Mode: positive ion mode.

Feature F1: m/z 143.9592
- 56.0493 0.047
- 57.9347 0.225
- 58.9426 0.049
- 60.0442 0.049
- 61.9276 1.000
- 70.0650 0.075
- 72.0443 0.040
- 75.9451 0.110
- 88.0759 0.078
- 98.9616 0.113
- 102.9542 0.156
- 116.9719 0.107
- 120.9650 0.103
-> Likely inorganic or metal-containing ion. RT 11.3 min.

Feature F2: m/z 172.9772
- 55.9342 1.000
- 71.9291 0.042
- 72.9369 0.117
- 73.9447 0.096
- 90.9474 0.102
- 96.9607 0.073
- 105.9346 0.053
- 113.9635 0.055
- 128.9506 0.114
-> Likely inorganic or metal-containing ion. RT 11.4 min.

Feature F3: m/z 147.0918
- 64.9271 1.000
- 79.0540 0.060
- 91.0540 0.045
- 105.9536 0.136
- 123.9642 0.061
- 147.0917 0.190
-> The ion is C9H11N2+. This scan alone may not settle the call. Much of the strong signal is not assigned to this ion. RT 11.3 min.

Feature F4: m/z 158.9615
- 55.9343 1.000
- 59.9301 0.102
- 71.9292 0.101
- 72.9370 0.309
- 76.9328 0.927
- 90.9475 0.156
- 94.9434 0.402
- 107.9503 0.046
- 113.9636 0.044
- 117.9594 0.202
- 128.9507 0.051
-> Likely inorganic or metal-containing ion. RT 11.3 min.

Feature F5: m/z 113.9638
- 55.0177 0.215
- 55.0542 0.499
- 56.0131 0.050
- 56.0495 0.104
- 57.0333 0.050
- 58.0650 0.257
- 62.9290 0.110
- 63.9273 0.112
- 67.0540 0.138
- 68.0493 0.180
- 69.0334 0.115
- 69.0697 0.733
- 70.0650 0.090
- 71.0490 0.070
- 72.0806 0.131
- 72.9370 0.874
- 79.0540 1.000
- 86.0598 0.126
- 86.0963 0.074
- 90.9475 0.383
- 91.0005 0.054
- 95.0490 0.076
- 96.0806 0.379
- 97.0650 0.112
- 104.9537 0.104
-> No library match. No confident formula. RT 11.4 min.

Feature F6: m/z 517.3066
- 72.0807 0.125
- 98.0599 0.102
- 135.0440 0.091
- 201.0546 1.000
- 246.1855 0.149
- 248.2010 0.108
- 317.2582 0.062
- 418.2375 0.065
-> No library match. Candidate ion formulas, none certain: C32H41N2O4+ 0.55. The first would be C32H40N2O4 as [M+H]+. If C32H41N2O4+: fragments: 418.2375 C27H32NO3+, 317.2582 C20H33N2O+, 248.2010 C16H26NO+, 246.1855 C16H24NO+, 201.0546 C12H9O3+, 135.0440 C8H7O2+, 98.0599 C5H8NO+, 72.0807 C4H10N+. RT 11.4 min.

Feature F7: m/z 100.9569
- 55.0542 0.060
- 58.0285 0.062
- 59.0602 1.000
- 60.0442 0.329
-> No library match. No confident formula. RT 11.3 min.

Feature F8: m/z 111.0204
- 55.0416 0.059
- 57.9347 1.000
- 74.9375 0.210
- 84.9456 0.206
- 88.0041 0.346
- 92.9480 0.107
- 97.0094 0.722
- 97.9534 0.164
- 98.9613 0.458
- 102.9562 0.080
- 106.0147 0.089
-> Likely inorganic or metal-containing ion. RT 11.3 min.

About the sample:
Source: Piper
Mass spectrometer: Orbitrap ID-X
Preparation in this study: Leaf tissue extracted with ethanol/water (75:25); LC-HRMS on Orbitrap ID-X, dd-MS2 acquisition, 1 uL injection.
Extract: ethanol/water 75:25
Method: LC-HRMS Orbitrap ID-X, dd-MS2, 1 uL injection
Material: leaf
Dataset: Piper Plants LC-HRMS Screening
MassIVE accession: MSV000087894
